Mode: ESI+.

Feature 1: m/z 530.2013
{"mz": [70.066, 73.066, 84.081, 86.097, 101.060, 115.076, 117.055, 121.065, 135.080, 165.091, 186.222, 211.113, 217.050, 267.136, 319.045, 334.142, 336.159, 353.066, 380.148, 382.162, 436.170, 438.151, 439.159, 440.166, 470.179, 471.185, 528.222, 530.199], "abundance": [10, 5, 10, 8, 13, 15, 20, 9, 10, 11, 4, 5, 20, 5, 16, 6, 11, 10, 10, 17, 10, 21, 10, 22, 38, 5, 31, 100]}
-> Small ions: 121.065 C8H9O+, 117.055 C5H9O3+, 115.076 C6H11O2+, 101.060 C5H9O2+, 86.097 C5H12N+, 84.081 C5H10N+, 73.066 C4H9O+, 70.066 C4H8N+. Observed at 5.4 min.

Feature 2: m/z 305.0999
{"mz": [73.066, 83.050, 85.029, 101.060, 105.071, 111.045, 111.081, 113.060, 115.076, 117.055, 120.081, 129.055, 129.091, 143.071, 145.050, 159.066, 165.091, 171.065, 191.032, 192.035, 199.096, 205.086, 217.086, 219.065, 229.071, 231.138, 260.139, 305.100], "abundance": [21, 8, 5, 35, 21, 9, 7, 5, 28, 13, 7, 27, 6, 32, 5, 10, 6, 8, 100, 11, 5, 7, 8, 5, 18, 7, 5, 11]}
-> Small ions: 143.071 C7H11O3+, 129.091 C7H13O2+, 129.055 C6H9O3+, 120.081 C8H10N+, 117.055 C5H9O3+, 115.076 C6H11O2+, 113.060 C6H9O2+, 111.081 C7H11O+, 111.045 C6H7O2+, 105.071 C8H9+, 101.060 C5H9O2+, 83.050 C5H7O+. Observed at 5.4 min.

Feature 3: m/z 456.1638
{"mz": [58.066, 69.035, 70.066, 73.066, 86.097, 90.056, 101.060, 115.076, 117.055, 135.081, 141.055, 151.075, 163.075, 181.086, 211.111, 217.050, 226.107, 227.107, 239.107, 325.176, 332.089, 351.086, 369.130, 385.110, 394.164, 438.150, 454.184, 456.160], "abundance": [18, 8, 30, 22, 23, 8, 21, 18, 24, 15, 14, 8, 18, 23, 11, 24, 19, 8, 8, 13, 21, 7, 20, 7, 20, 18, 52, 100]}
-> Small ions: 141.055 C7H9O3+, 135.081 C9H11O+, 117.055 C5H9O3+, 115.076 C6H11O2+, 101.060 C5H9O2+, 90.056 C3H8NO2+, 86.097 C5H12N+, 73.066 C4H9O+. Observed at 5.5 min.

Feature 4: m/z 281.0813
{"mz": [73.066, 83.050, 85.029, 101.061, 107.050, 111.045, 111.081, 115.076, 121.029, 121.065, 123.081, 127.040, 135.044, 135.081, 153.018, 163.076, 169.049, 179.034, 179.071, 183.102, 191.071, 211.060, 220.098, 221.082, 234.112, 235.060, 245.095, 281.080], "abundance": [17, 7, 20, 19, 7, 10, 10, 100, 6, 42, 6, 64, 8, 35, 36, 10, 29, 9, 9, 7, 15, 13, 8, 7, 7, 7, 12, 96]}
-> Formula candidates: C12H16F3O2S+, score 0.78; C17H13O4+, score 0.22. Under C12H16F3O2S+: fragment formulas: 235.060 C10H13F2O2S+, 221.082 C10H15F2OS+, 191.071 C9H13F2S+, 179.071 C8H13F2S+, 179.034 C7H9F2OS+, 163.076 C10H11O2+, 135.081 C9H11O+, 135.044 C8H7O2+, 127.040 C4H9F2S+, 121.065 C8H9O+, 121.029 C7H5O2+, 115.076 C6H11O2+, 111.081 C7H11O+, 111.045 C6H7O2+, 101.061 C5H9O2+, 85.029 C4H5O2+, 83.050 C5H7O+, 73.066 C4H9O+. Observed at 5.4 min.

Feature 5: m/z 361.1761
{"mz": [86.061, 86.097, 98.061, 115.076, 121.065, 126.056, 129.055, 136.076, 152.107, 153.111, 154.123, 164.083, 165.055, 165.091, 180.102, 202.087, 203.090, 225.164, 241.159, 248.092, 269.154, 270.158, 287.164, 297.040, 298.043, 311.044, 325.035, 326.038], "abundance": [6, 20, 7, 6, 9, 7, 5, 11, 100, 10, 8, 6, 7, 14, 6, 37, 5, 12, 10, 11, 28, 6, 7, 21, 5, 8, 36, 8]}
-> Small ions: 136.076 C8H10NO+, 129.055 C6H9O3+, 126.056 C6H8NO2+, 121.065 C8H9O+, 115.076 C6H11O2+, 98.061 C5H8NO+, 86.097 C5H12N+, 86.061 C4H8NO+. Observed at 5.5 min.

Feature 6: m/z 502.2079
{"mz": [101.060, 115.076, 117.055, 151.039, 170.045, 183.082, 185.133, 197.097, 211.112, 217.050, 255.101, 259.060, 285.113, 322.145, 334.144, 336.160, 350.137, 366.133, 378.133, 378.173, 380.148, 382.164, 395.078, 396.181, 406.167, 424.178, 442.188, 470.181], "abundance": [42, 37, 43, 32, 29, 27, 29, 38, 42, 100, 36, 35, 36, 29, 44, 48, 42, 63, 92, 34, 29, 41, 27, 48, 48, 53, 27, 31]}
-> Formula candidates: C26H32NO9+, score 0.51. Under C26H32NO9+: fragment formulas: 470.181 C25H28NO8+, 442.188 C24H28NO7+, 424.178 C24H26NO6+, 406.167 C24H24NO5+, 396.181 C23H26NO5+, 378.173 C23H24NO4+, 336.160 C21H22NO3+, 334.144 C21H20NO3+, 322.145 C20H20NO3+, 285.113 C17H17O4+, 259.060 C14H11O5+, 217.050 C12H9O4+, 211.112 C15H15O+, 197.097 C14H13O+, 185.133 C14H17+, 183.082 C13H11O+, 170.045 C7H8NO4+, 151.039 C8H7O3+, 117.055 C5H9O3+, 115.076 C6H11O2+, 101.060 C5H9O2+. Mass differences fit C2H4O2 to 442.188, C6H12O6 to 322.145. Observed at 5.5 min.

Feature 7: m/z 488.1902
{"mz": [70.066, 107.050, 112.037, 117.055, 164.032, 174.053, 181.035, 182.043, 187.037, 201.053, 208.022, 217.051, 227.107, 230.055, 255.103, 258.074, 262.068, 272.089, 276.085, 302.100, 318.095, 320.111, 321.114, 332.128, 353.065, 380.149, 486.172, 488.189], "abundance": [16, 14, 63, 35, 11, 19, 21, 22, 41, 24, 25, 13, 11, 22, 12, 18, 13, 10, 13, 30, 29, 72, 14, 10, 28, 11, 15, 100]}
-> Ion formula probably C23H31NNaO9+. (p = 0.54). Observed at 5.5 min.
Fragment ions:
- 70.066: C4H8N+
- 107.050: C7H7O+
- 112.037: C3H7NNaO2+
- 117.055: C5H9O3+
- 164.032: C6H7NNaO3+
- 174.053: C8H9NNaO2+
- 181.035: C5H9O7+
- 182.043: C6H9NNaO4+
- 187.037: C9H8NaO3+
- 201.053: C10H10NaO3+
- 208.022: C7H7NNaO5+
- 217.051: C12H9O4+
- 227.107: C15H15O2+
- 230.055: C11H11NaO4+•
- 255.103: C16H15O3+
- 258.074: C12H13NNaO4+
- 272.089: C13H15NNaO4+
- 276.085: C12H15NNaO5+
- 302.100: C14H17NNaO5+ loss of C9H14O4
- 318.095: C14H17NNaO6+ loss of C9H14O3
- 320.111: C14H19NNaO6+ loss of C9H12O3
- 332.128: C18H20O6+•
- 488.189: precursor

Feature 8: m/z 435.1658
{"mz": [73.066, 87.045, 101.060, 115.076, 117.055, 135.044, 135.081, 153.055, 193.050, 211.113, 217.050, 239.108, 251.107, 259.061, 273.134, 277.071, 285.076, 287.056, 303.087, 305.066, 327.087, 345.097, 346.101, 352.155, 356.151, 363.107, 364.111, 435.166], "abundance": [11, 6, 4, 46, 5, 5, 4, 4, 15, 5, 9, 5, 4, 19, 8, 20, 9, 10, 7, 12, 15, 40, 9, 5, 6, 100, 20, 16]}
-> Formula candidates: C22H27O9+, score 0.19. Small ions: 117.055 C5H9O3+, 115.076 C6H11O2+, 87.045 C4H7O2+. Observed at 5.5 min.

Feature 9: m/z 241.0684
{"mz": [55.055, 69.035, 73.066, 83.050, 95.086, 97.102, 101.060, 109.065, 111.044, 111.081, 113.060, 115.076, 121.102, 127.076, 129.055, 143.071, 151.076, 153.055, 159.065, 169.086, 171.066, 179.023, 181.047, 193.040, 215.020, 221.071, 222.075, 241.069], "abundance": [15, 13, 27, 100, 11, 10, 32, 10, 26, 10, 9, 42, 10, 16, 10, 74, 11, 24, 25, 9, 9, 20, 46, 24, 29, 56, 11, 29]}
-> Likely formula C9H14O6 ([M+Na]+, ion C9H14NaO6+). (p = 0.79). Observed at 5.5 min.
Fragment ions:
- 55.055: C4H7+ loss of C5H7NaO6
- 69.035: C4H5O+ loss of C5H9NaO5
- 73.066: C4H9O+ loss of C5H5NaO5
- 83.050: C5H7O+ loss of C4H7NaO5
- 95.086: C7H11+ loss of C2H3NaO6
- 101.060: C5H9O2+ loss of C4H5NaO4
- 109.065: C7H9O+ loss of C2H5NaO5
- 111.044: C6H7O2+ loss of C3H7NaO4
- 111.081: C7H11O+ loss of C2H3NaO5
- 113.060: C6H9O2+ loss of C3H5NaO4
- 115.076: C6H11O2+ loss of C3H3NaO4
- 127.076: C7H11O2+ loss of C2H3NaO4
- 129.055: C6H9O3+ loss of C3H5NaO3
- 143.071: C7H11O3+ loss of C2H3NaO3
- 153.055: C8H9O3+ loss of CH5NaO3
- 159.065: C7H11O4+ loss of C2H3NaO2
- 171.066: C8H11O4+ loss of CH3NaO2
- 181.047: C7H10NaO4+ loss of C2H4O2
- 241.069: precursor

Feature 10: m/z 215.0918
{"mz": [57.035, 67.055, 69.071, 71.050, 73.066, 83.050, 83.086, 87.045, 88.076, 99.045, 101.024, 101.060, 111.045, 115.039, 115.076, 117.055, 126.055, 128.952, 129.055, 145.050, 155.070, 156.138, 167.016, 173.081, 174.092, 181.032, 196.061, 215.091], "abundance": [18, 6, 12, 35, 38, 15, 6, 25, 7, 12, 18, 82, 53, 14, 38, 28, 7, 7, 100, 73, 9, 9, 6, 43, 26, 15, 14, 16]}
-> Ion formula probably C10H15O5+. (p = 0.83). Observed at 5.5 min.
Fragment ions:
- 57.035: C3H5O+ loss of C7H10O4
- 67.055: C5H7+ loss of C5H8O5
- 69.071: C5H9+ loss of C5H6O5
- 71.050: C4H7O+ loss of C6H8O4
- 73.066: C4H9O+ loss of C6H6O4
- 83.050: C5H7O+ loss of C5H8O4
- 83.086: C6H11+ loss of C4H4O5
- 87.045: C4H7O2+ loss of C6H8O3
- 99.045: C5H7O2+ loss of C5H8O3
- 101.024: C4H5O3+ loss of C6H10O2
- 101.060: C5H9O2+ loss of C5H6O3
- 111.045: C6H7O2+ loss of C4H8O3
- 115.039: C5H7O3+ loss of C5H8O2
- 115.076: C6H11O2+ loss of C4H4O3
- 117.055: C5H9O3+ loss of C5H6O2
- 129.055: C6H9O3+ loss of C4H6O2
- 145.050: C6H9O4+ loss of C4H6O
- 155.070: C8H11O3+ loss of C2H4O2
- 173.081: C8H13O4+ loss of C2H2O
- 215.091: precursor

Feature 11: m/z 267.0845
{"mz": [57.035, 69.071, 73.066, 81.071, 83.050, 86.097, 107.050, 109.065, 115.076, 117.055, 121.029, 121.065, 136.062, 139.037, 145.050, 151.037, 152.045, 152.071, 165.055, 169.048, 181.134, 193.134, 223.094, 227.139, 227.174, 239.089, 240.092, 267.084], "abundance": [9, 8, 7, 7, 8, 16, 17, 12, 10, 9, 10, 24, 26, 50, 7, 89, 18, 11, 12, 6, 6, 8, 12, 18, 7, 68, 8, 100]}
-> Small ions: 136.062 C5H6N5+, 121.065 C8H9O+, 117.055 C5H9O3+, 115.076 C6H11O2+, 109.065 C7H9O+, 107.050 C7H7O+, 86.097 C5H12N+, 83.050 C5H7O+, 81.071 C6H9+. Observed at 5.5 min.

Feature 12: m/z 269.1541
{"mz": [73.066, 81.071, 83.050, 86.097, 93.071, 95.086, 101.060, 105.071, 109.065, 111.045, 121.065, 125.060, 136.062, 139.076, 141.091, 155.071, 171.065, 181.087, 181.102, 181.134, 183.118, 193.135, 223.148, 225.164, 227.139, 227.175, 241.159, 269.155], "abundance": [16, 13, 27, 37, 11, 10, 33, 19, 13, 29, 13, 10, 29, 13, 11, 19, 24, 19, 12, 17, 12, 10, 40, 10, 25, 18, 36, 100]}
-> Small ions: 136.062 C5H6N5+, 125.060 C7H9O2+, 121.065 C8H9O+, 111.045 C6H7O2+, 109.065 C7H9O+, 105.071 C8H9+, 95.086 C7H11+, 93.071 C7H9+, 86.097 C5H12N+, 83.050 C5H7O+, 81.071 C6H9+. Observed at 5.5 min.

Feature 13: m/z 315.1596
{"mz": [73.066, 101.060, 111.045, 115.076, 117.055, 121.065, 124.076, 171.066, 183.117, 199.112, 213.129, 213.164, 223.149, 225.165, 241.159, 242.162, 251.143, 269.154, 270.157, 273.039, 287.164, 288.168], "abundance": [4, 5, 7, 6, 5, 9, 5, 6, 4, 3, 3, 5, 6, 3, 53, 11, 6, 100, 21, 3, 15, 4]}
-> Likely formula C19H22O4 ([M+H]+, ion C19H23O4+). (p = 0.86). Observed at 5.5 min.
Chance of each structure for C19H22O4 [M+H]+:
- C=C(C)C1OC(=O)C=C2C1=CC1OC(=O)C3(C)CCCC2(C)C13: 0.08
- Gibberellin A120, C=C1CC23CC1CCC2C12C=CCC(C)(C(=O)O1)C2C3C(=O)O: 0.04
- something else: 0.88
Fragment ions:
- 73.066: C4H9O+
- 101.060: C5H9O2+
- 111.045: C6H7O2+
- 115.076: C6H11O2+
- 117.055: C5H9O3+ loss of C14H14O
- 121.065: C8H9O+ loss of C11H14O3
- 171.066: C8H11O4+ loss of C11H12
- 213.164: C16H21+ loss of C3H2O4
- 223.149: C17H19+ loss of C2H4O4
- 241.159: C17H21O+ loss of C2H2O3
- 251.143: C18H19O+ loss of CH2O2 + H2O
- 269.154: C18H21O2+ loss of CH2O2
- 287.164: C18H23O3+ loss of CO

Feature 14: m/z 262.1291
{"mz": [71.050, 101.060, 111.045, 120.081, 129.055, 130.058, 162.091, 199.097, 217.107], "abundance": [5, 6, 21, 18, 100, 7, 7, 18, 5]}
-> Likely formula C11H16O6 ([M+NH4]+, ion C11H20NO6+). (p = 0.76). Observed at 5.5 min.
Fragment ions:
- 71.050: C4H7O+ loss of C7H13NO5
- 101.060: C5H9O2+ loss of C6H11NO4
- 111.045: C6H7O2+ loss of C5H13NO4
- 129.055: C6H9O3+ loss of C5H11NO3
- 162.091: C10H12NO+ loss of CH8O5
- 199.097: C10H15O4+ loss of CH5NO2
- 217.107: C10H17O5+ loss of CH3NO

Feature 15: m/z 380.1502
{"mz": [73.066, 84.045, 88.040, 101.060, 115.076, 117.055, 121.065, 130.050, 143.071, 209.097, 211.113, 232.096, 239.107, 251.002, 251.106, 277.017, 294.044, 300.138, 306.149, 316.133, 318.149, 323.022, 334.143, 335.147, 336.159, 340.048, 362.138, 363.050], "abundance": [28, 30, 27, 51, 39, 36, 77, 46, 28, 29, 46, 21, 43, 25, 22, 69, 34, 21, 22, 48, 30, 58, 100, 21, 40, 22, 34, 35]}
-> Ion formula probably C22H22NO5+. Another ion of the same compound would help confirm this. (p = 0.59). Observed at 5.5 min.
Fragment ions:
- 73.066: C4H9O+
- 84.045: C4H6NO+
- 88.040: C3H6NO2+
- 101.060: C5H9O2+
- 115.076: C6H11O2+
- 117.055: C5H9O3+
- 121.065: C8H9O+
- 130.050: C5H8NO3+
- 143.071: C7H11O3+
- 209.097: C15H13O+ loss of C7H9NO4
- 211.113: C15H15O+ loss of C7H7NO4
- 239.107: C16H15O2+ loss of C6H7NO3
- 300.138: C18H20O4+•
- 306.149: C20H20NO2+ loss of C2H2O3
- 316.133: C21H18NO2+ loss of CH2O2 + H2O
- 318.149: C21H20NO2+ loss of CH2O3
- 336.159: C21H22NO3+ loss of CO2

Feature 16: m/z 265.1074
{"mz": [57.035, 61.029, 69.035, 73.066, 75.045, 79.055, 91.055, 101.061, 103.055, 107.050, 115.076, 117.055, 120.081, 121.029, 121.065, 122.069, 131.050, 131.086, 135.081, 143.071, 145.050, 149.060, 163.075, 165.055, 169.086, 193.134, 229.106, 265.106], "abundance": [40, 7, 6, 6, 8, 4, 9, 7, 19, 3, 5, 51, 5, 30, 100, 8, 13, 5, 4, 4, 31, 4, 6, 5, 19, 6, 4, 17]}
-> Mass differences fit C6H10O5 to 103.055. Small ions: 121.065 C8H9O+, 117.055 C5H9O3+, 103.055 C8H7+, 101.061 C5H9O2+, 91.055 C7H7+, 75.045 C3H7O2+. Observed at 5.4 min.

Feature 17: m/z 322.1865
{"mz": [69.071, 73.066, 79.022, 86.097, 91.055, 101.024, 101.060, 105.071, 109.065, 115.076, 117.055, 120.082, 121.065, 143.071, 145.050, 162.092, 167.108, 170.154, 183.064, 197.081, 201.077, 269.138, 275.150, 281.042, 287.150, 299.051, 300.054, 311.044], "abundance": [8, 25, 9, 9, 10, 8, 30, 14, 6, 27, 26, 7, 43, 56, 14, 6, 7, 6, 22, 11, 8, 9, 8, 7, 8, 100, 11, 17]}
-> Likely formula C14H24O7 ([M+NH4]+, ion C14H28NO7+). A better scan would help confirm this. (p = 0.84). Observed at 5.4 min.
Fragment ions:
- 73.066: C4H9O+
- 91.055: C7H7+
- 101.024: C4H5O3+
- 101.060: C5H9O2+
- 105.071: C8H9+
- 109.065: C7H9O+
- 115.076: C6H11O2+
- 117.055: C5H9O3+
- 121.065: C8H9O+
- 143.071: C7H11O3+ loss of C7H17NO4
- 145.050: C6H9O4+ loss of C8H19NO3
- 162.092: C10H12NO+ loss of C4H16O6
- 167.108: C10H15O2+ loss of C4H13NO5
- 170.154: C10H20NO+ loss of C4H8O6
- 275.150: C13H23O6+ loss of CH5NO
- 287.150: C14H23O6+ loss of H2O + NH3

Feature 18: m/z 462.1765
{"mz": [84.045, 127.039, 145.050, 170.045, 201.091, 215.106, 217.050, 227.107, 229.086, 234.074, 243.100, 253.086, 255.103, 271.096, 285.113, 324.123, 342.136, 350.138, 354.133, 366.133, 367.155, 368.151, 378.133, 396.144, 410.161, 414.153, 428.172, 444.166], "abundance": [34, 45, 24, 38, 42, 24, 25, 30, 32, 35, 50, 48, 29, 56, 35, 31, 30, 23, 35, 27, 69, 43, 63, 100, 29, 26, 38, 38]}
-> Likely formula C23H27NO9 ([M+H]+, ion C23H28NO9+). (p = 0.75). Observed at 5.4 min.
Fragment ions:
- 84.045: C4H6NO+
- 127.039: C6H7O3+
- 145.050: C6H9O4+
- 170.045: C7H8NO4+
- 201.091: C13H13O2+
- 217.050: C12H9O4+
- 227.107: C15H15O2+
- 229.086: C14H13O3+
- 255.103: C16H15O3+
- 285.113: C17H17O4+ loss of C6H11NO5
- 324.123: C19H18NO4+ loss of C4H10O5
- 342.136: C19H20NO5+ loss of C4H8O4
- 350.138: C18H22O7+•
- 354.133: C17H22O8+•
- 366.133: C21H20NO5+ loss of C2H8O4
- 367.155: C22H23O5+ loss of CH5NO4
- 368.151: C21H22NO5+ loss of C2H6O4
- 378.133: C19H22O8+•
- 396.144: C22H22NO6+ loss of CH6O3
- 444.166: C23H26NO8+ loss of H2O

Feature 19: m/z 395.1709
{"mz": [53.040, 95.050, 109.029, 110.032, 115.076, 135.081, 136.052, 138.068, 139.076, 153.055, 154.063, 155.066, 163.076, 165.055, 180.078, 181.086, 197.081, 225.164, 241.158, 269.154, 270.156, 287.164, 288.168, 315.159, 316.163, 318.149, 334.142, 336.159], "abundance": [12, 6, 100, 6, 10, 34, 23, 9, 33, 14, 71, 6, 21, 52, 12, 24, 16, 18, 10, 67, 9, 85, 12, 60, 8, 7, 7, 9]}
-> Formula candidates: C21H23N4O4+, score 0.61; C20H27O8+, score 0.34. Top candidate: [M+H]+ of C21H22N4O4. Under C21H23N4O4+: fragment formulas: 225.164 C17H21+, 197.081 C10H13O4+, 181.086 C10H13O3+, 165.055 C9H9O3+, 163.076 C10H11O2+, 154.063 C6H8N3O2+, 153.055 C8H9O3+, 139.076 C8H11O2+, 135.081 C9H11O+, 115.076 C6H11O2+, 109.029 C6H5O2+, 95.050 C6H7O+, 53.040 C4H5+. Observed at 5.5 min.

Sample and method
Source: Fusarium fujikuroi
Instrument: Q Exactive
Medium: low-nitrogen ICI medium (6 mM NH4NO3)
Material: culture extract
Treatment: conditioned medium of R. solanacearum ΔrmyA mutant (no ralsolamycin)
Dataset: Fusarium
